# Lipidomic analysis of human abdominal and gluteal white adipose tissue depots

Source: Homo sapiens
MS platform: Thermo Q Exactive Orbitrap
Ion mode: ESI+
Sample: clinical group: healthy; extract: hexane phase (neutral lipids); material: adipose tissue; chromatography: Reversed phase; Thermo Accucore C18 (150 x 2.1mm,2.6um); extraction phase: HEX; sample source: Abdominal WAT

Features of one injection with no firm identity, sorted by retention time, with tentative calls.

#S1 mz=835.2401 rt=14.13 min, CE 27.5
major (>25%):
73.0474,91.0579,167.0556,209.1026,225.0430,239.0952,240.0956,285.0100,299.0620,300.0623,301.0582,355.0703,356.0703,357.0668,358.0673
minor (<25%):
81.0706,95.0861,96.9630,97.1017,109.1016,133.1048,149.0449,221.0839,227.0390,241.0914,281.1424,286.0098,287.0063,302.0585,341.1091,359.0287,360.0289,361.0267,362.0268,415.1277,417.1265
Low-mass fragments fit 109.1016 C8H13+, 97.1017 C7H13+, 95.0861 C7H11+, 81.0706 C6H9+.

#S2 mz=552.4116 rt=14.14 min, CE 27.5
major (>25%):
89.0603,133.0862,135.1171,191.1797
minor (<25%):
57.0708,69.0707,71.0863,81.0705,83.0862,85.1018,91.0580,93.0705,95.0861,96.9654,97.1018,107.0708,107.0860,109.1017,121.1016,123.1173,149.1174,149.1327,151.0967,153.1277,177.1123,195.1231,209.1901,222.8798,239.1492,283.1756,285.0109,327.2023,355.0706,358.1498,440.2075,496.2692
Tentative composition C28H58NO9+. Confidence 0.64.
Fragment ions: 57.0708 C4H9+; 69.0707 C5H9+; 71.0863 C5H11+; 81.0705 C6H9+; 83.0862 C6H11+; 85.1018 C6H13+; 89.0603 C4H9O2+; 93.0705 C7H9+; 95.0861 C7H11+; 97.1018 C7H13+; 107.0860 C8H11+; 109.1017 C8H13+; 133.0862 C6H13O3+; 149.1174 C7H17O3+; 149.1327 C11H17+; 151.0967 C6H15O4+; 153.1277 C10H17O+; 177.1123 C8H17O4+; 191.1797 C14H23+; 195.1231 C8H19O5+; 209.1901 C14H25O+; 239.1492 C10H23O6+; 283.1756 C12H27O7+; 327.2023 C14H31O8+

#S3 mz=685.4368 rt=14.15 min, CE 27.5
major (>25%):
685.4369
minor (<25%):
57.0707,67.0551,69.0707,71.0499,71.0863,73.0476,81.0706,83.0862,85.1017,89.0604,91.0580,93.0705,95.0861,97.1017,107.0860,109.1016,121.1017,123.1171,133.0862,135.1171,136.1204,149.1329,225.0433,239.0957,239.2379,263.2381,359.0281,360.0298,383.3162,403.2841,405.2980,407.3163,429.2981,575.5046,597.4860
Composition C42H63NaO4P+; not identified further. Another ion of the same compound would help confirm this. The spectrum may be mixed.

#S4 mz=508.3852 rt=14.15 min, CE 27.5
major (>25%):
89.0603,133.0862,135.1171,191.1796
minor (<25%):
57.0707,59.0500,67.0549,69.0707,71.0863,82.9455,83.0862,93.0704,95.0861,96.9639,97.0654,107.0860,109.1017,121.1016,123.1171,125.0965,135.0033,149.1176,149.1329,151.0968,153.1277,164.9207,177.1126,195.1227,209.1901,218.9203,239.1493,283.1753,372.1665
Ion C26H54NO8+, likely [M+NH4]+ of C26H50O8; structure open. Confidence 0.77.
Fragment ions: 57.0707 C4H9+; 69.0707 C5H9+; 83.0862 C6H11+; 89.0603 C4H9O2+; 93.0704 C7H9+; 95.0861 C7H11+; 107.0860 C8H11+; 109.1017 C8H13+; 125.0965 C8H13O+; 133.0862 C6H13O3+; 149.1176 C7H17O3+; 149.1329 C11H17+; 151.0968 C6H15O4+; 153.1277 C10H17O+; 177.1126 C8H17O4+; 191.1796 C14H23+; 195.1227 C8H19O5+; 239.1493 C10H23O6+

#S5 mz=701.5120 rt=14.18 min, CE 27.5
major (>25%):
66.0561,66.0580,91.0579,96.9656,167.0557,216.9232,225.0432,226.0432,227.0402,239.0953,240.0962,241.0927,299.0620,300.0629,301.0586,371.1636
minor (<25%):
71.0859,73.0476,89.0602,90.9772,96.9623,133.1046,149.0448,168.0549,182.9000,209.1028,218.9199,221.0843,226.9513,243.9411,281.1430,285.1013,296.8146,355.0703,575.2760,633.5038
Composition C41H74KO6+; not identified further. Another ion of the same compound would help confirm this. Much of the strong signal is not assigned to this ion.

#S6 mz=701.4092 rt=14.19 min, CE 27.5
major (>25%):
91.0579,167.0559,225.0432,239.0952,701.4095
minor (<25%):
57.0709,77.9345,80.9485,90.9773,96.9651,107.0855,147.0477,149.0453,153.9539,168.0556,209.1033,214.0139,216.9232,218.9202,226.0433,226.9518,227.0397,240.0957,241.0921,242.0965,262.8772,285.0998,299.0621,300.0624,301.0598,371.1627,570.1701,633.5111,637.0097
Tentative composition C42H63KO4P+. Another ion of the same compound would help confirm this. The spectrum may be mixed.

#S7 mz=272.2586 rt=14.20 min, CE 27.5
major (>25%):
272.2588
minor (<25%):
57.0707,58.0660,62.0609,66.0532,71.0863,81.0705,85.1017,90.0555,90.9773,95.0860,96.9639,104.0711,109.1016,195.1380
Tentatively 2-(Dodecyldimethylammonio)acetate, CCCCCCCCCCCC[N+](C)(C)CC(=O)[O-] or a related isomer (C16H33NO2, [M+H]+). Class: Carboxylic acids and derivatives. Confidence 0.69.
Fragment ions: 57.0707 C4H9+; 58.0660 C3H8N+; 71.0863 C5H11+; 85.1017 C6H13+; 90.0555 C3H8NO2+; 95.0860 C7H11+; 104.0711 C4H10NO2+; 272.2588 C16H34NO2+ (precursor)
Structure candidates for C16H33NO2 [M+H]+, most likely first: 0.69 2-(Dodecyldimethylammonio)acetate, CCCCCCCCCCCC[N+](C)(C)CC(=O)[O-]; 0.31 other

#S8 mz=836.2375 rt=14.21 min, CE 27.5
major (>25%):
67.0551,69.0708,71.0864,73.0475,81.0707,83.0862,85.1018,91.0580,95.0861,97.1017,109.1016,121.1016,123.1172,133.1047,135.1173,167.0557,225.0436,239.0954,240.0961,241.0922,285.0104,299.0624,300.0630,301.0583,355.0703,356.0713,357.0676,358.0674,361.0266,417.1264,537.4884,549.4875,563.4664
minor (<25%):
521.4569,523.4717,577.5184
Low-mass fragments fit 109.1016 C8H13+, 97.1017 C7H13+, 95.0861 C7H11+, 85.1018 C6H13+, 83.0862 C6H11+, 81.0707 C6H9+, 71.0864 C5H11+, 69.0708 C5H9+, 67.0551 C5H7+.

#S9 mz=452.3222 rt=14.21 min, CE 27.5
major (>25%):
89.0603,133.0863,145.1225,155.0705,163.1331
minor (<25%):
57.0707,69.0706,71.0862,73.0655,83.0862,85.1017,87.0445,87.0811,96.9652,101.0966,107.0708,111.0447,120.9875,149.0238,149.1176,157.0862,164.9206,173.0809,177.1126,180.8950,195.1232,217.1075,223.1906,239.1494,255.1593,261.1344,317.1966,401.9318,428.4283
Likely Bis[2-(2-butoxyethoxy)ethyl] hexandioate, CCCCOCCOCCOC(=O)CCCCC(=O)OCCOCCOCCCC (C22H42O8, [M+NH4]+). Confidence 0.72.
Fragment ions: 57.0707 C4H9+ (piece *CCCC); 71.0862 C5H11+; 73.0655 C4H9O+ (piece *OCCCC); 83.0862 C6H11+; 85.1017 C6H13+; 87.0811 C5H11O+ (piece *COCCCC); 89.0603 C4H9O2+; 101.0966 C6H13O+ (piece *CCOCCCC); 107.0708 C4H11O3+; 111.0447 C6H7O2+; 133.0863 C6H13O3+; 145.1225 C8H17O2+ (piece *CCOCCOCCCC); 149.0238 C8H5O3+; 149.1176 C7H17O3+; 155.0705 C8H11O3+; 157.0862 C8H13O3+; 163.1331 C8H19O3+ (piece *OCCOCCOCCCC); 173.0809 C8H13O4+; 177.1126 C8H17O4+; 195.1232 C8H19O5+; 217.1075 C10H17O5+; 239.1494 C10H23O6+
Structure candidates for C22H42O8 [M+NH4]+, most likely first: 0.72 Bis[2-(2-butoxyethoxy)ethyl] hexandioate, CCCCOCCOCCOC(=O)CCCCC(=O)OCCOCCOCCCC; 0.28 other

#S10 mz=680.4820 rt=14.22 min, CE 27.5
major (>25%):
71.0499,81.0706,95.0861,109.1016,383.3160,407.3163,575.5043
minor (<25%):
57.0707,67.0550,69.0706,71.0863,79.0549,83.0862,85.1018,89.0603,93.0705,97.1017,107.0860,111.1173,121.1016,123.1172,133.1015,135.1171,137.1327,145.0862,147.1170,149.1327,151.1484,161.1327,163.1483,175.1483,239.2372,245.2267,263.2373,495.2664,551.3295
Composition C42H67NO4P+; not identified further. Another ion of the same compound would help confirm this. Confidence 0.97. The spectrum may be mixed.
Fragment ions: 57.0707 C4H9+; 67.0550 C5H7+; 69.0706 C5H9+; 71.0499 C4H7O+; 71.0863 C5H11+; 79.0549 C6H7+; 81.0706 C6H9+; 83.0862 C6H11+; 85.1018 C6H13+; 93.0705 C7H9+; 95.0861 C7H11+; 97.1017 C7H13+; 107.0860 C8H11+; 109.1016 C8H13+; 111.1173 C8H15+; 133.1015 C10H13+; 137.1327 C10H17+; 147.1170 C11H15+; 149.1327 C11H17+; 161.1327 C12H17+; 163.1483 C12H19+; 175.1483 C13H19+; 239.2372 C16H31O+; 245.2267 C18H29+; 263.2373 C18H31O+; 551.3295 C34H48O4P+

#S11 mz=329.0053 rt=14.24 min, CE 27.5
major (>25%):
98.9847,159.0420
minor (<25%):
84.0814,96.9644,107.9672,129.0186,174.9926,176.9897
Tentative composition C9H19Cl3O4P+. Class: Organic phosphoric acids and derivatives. What was isolated is the M+2 isotope of that ion. Confidence 0.86.

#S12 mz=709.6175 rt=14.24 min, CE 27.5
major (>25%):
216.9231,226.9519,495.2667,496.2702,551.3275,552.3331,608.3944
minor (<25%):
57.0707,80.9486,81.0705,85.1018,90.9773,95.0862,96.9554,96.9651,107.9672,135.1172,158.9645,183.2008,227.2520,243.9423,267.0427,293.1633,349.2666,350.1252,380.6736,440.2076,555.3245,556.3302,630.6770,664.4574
Tentative composition C43H82NO6+. What was isolated is the M+1 isotope of that ion.

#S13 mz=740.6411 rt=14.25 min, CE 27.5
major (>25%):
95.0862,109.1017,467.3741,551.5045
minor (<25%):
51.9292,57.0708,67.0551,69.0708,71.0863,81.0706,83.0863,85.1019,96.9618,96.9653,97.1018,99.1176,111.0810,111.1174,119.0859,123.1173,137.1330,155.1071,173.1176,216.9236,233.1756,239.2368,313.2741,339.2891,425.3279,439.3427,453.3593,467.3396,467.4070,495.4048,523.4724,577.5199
Tentative composition C44H86NO7+.
Fragment ions: 57.0708 C4H9+; 67.0551 C5H7+; 69.0708 C5H9+; 71.0863 C5H11+; 81.0706 C6H9+; 83.0863 C6H11+; 85.1019 C6H13+; 95.0862 C7H11+; 97.1018 C7H13+; 109.1017 C8H13+; 111.0810 C7H11O+; 137.1330 C10H17+; 155.1071 C9H15O2+; 173.1176 C9H17O3+; 439.3427 C26H47O5+; 453.3593 C27H49O5+; 467.3741 C28H51O5+; 551.5045 C35H67O4+

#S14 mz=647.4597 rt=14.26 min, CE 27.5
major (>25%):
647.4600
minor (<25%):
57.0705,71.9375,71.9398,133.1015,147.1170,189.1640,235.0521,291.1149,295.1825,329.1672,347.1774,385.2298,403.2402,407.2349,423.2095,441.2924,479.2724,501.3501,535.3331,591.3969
[M+H]+ of C42H63O3P; best candidate, uncertain: Irgafos 168, CC(C)(C)c1ccc(OP(Oc2ccc(C(C)(C)C)cc2C(C)(C)C)Oc2ccc(C(C)(C)C)cc2C(C)(C)C)c(C(C)(C)C)c1. Class: Benzene and substituted derivatives. Confidence 0.60.
Fragment ions: 57.0705 C4H9+; 133.1015 C10H13+; 147.1170 C11H15+; 189.1640 C14H21+; 235.0521 C12H12O3P+; 291.1149 C16H20O3P+; 423.2095 C26H32O3P+; 501.3501 C31H50O3P+; 647.4600 C42H64O3P+ (precursor)
Structure candidates for C42H63O3P [M+H]+, most likely first: 0.60 Irgafos 168, CC(C)(C)c1ccc(OP(Oc2ccc(C(C)(C)C)cc2C(C)(C)C)Oc2ccc(C(C)(C)C)cc2C(C)(C)C)c(C(C)(C)C)c1; 0.04 tris(3,5-ditert-butylphenyl) phosphite, CC(C)(C)c1cc(OP(Oc2cc(C(C)(C)C)cc(C(C)(C)C)c2)Oc2cc(C(C)(C)C)cc(C(C)(C)C)c2)cc(C(C)(C)C)c1; 0.36 other

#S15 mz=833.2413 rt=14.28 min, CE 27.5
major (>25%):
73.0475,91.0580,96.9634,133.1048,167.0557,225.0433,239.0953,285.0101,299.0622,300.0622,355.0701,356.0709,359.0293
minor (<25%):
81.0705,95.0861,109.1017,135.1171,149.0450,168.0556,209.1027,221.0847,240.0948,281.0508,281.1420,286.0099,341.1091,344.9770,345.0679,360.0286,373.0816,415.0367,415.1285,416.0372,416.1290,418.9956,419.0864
Low-mass fragments fit 109.1017 C8H13+, 95.0861 C7H11+, 81.0705 C6H9+.

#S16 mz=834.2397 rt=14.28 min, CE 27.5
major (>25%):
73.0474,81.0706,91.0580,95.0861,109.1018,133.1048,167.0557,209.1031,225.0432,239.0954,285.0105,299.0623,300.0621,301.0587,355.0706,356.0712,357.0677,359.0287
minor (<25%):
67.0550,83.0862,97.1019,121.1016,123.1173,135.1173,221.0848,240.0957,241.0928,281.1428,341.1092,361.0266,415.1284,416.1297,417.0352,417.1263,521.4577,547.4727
Low-mass fragments fit 109.1018 C8H13+, 97.1019 C7H13+, 95.0861 C7H11+, 83.0862 C6H11+, 81.0706 C6H9+, 67.0550 C5H7+.
